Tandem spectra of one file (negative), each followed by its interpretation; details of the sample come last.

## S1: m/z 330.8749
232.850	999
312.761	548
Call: Likely inorganic or metal-containing ion. (p = 0.80). Collision energy 35.

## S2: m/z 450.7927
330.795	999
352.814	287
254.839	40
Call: Likely inorganic or metal-containing ion. (p = 0.65). Collision energy 35.

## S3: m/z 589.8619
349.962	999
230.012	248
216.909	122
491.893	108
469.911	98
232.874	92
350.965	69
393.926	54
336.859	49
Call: Likely inorganic or metal-containing ion. (p = 0.80). Collision energy 35.
